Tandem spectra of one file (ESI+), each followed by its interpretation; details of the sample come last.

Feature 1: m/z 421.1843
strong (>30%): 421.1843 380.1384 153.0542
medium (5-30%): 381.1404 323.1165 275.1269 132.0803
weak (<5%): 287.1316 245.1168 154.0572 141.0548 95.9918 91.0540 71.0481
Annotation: C22H29O8+; most likely C22H28O8 as [M+H]+. No structure assigned. RT 298 s.

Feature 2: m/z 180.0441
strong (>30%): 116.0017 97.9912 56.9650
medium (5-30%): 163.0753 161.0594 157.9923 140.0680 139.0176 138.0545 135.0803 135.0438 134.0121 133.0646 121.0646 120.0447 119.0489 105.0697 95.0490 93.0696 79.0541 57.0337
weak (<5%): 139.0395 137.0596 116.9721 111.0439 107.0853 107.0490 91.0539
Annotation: Likely calcium adduct ion: CaC6H10N3O+. This scan alone may not settle the call. Estimated probability 0.88. RT 299 s.

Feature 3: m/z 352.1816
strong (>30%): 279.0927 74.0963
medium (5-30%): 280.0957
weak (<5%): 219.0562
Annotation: Small ions: 74.0963 C4H12N+. Formula candidates: C23H27ClN+ (75% of fragment height). RT 299 s.

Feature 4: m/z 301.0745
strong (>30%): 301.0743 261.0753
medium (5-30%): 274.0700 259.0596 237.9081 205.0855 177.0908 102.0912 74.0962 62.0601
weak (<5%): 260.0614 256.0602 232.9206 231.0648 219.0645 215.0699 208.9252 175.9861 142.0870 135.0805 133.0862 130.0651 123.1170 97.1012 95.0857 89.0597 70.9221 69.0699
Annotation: Ion formula C18H15NaOP+; adduct and structure open. This ion alone may not settle the call. Some main peaks are unassigned, so the spectrum may be mixed. RT 300 s.

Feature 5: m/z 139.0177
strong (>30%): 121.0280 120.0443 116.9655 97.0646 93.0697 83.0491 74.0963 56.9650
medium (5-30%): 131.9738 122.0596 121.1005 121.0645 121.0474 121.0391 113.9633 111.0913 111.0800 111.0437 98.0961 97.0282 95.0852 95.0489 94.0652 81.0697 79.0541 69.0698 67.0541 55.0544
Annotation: Likely calcium adduct ion: CaC4H7N2O+. This scan alone may not settle the call. Estimated probability 0.77. RT 301 s.

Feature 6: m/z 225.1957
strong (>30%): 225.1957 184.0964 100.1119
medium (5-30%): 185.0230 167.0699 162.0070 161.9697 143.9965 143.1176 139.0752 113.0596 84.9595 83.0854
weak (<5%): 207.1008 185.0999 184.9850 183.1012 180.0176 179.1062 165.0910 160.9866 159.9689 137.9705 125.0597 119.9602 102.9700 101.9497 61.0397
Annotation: Ion formula probably C13H25N2O+. RT 301 s.

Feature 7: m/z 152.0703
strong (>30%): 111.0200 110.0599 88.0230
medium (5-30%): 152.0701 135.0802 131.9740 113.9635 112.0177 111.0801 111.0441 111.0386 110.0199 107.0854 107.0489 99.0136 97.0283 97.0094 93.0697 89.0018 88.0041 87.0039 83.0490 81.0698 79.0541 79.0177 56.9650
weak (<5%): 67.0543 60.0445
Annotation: Neutral losses: C2H2O to 110.0599. C8H10NO2+; most likely C8H9NO2 as [M+H]+. No structure assigned. Some main peaks are unassigned, so the spectrum may be mixed. RT 301 s.

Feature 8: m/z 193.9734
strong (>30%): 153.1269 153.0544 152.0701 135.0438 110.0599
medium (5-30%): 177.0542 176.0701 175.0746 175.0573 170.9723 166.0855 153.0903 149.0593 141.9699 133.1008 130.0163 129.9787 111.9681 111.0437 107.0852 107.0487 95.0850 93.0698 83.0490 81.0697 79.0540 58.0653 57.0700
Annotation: Unassigned. RT 302 s.

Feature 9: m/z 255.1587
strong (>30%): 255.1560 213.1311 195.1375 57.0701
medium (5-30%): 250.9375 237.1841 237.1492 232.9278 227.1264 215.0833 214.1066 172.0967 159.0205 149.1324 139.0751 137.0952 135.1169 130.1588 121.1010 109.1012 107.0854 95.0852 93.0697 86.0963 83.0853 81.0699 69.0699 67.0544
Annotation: Neutral losses: C2H4O2 to 195.1375, C6H10O4 to 109.1012. Small ions: 149.1324 C11H17+, 139.0751 C8H11O2+, 135.1169 C10H15+, 109.1012 C8H13+, 107.0854 C8H11+, 95.0852 C7H11+, 81.0699 C6H9+, 57.0701 C4H9+. RT 302 s.

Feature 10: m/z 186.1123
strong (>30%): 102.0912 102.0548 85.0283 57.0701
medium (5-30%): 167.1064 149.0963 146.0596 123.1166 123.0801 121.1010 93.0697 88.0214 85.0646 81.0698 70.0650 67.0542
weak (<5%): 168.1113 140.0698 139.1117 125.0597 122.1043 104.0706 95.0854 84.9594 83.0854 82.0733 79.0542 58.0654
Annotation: Neutral losses: C5H7NO3 to 57.0701. C9H16NO3+; most likely C9H15NO3 as [M+H]+. No structure assigned. Estimated probability 0.83. RT 303 s.
Structure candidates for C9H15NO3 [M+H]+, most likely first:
  CC(=O)CC(=O)NC(=O)CC(C)C (in silico), p=7%
  2-methyl-N-(3-oxobutanoyl)butanamide, CCC(C)C(=O)NC(=O)CC(C)=O, p=6%
  N-(3-oxobutanoyl)pentanamide, CCCCC(=O)NC(=O)CC(C)=O, p=4%
  something else, p=83%

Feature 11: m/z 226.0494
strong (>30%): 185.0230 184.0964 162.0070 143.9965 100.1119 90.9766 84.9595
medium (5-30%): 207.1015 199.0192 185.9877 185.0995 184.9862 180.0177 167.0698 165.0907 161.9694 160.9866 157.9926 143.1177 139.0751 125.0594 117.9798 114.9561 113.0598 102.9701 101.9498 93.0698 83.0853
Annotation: Small ions: 113.0598 C6H9O2+. RT 303 s.

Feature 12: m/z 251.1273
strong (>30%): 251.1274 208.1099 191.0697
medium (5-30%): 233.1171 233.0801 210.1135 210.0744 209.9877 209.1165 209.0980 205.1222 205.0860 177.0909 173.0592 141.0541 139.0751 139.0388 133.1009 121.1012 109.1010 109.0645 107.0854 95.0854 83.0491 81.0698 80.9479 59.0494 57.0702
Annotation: Neutral losses: H2O to 233.1171, C2H2O to 209.1165, CH2O2 to 205.1222, C2H6O to 205.0860. C14H19O4+; most likely C14H18O4 as [M+H]+. No structure assigned. Estimated probability 0.88. RT 304 s.

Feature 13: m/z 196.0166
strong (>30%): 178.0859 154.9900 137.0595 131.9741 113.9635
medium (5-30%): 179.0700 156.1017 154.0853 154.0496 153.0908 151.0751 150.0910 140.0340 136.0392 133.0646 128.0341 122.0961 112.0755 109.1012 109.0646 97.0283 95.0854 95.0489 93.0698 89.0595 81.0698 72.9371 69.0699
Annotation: Small ions: 95.0489 C6H7O+. RT 305 s.

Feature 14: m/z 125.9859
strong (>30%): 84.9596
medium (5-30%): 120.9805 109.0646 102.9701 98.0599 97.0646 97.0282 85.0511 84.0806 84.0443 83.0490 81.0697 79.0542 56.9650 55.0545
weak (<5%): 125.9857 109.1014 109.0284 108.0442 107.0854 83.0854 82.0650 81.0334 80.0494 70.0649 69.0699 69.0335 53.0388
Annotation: Likely calcium adduct ion: CaC3H4NO2+. Estimated probability 0.65. RT 305 s.

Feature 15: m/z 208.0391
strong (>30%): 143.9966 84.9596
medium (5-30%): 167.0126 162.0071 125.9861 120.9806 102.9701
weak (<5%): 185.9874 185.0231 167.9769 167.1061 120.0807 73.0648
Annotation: Likely calcium adduct ion: CaC7H10N3O2+. Estimated probability 0.63. RT 305 s.

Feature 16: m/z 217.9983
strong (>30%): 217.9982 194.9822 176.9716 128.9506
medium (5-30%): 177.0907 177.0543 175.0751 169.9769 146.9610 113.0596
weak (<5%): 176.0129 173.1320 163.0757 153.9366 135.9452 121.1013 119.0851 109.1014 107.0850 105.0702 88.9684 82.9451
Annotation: Reads as inorganic or metal-containing ion. Estimated probability 0.80. RT 306 s.

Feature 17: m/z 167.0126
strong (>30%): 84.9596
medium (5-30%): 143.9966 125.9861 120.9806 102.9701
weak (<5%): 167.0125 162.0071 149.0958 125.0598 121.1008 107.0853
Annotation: Reads as inorganic or metal-containing ion. Estimated probability 0.80. RT 307 s.

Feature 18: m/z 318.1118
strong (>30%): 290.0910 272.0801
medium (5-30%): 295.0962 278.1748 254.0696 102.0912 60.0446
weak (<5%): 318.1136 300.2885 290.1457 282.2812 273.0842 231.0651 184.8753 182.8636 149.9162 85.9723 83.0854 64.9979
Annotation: Small ions: 102.0912 C5H12NO+, 60.0446 C2H6NO+. RT 307 s.

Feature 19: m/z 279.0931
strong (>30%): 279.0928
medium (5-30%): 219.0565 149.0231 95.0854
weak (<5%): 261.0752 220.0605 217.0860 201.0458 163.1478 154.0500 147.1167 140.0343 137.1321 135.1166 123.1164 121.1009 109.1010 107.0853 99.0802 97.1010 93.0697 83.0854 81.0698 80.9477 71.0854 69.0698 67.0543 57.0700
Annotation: Neutral losses: C6H6 to 201.0458. Ion formula probably C18H16OP+. RT 309 s.

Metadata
Acquired on: Q Exactive
This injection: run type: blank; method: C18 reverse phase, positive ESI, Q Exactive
Study: Chemical and Genetic Fungal Diversity
